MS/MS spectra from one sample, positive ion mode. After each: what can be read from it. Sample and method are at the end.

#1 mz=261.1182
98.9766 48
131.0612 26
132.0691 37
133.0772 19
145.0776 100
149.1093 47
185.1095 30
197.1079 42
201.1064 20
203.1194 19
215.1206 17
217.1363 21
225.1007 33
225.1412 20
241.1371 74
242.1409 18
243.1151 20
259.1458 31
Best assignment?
Precursor loses HCl to 225.1412. No confident formula. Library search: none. Observed at 2.4 min.

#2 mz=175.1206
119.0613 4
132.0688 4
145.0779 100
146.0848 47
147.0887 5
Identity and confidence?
Likely formula C11H14N2 ([M+H]+, ion C11H15N2+). Observed at 2.3 min.
Peak assignments: 119.0613 C7H7N2+

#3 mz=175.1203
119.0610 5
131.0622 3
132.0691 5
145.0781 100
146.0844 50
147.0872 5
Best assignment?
Likely formula C11H14N2 ([M+H]+, ion C11H15N2+). Much of the strong signal is not assigned to this ion. Observed at 2.4 min.

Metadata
Mass spectrometer: impact
Preparation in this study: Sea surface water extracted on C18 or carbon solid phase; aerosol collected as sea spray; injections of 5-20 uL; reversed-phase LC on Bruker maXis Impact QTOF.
Method: injection 5 uL
Extract: aerosol headspace collection
Material: sea spray aerosol
Project: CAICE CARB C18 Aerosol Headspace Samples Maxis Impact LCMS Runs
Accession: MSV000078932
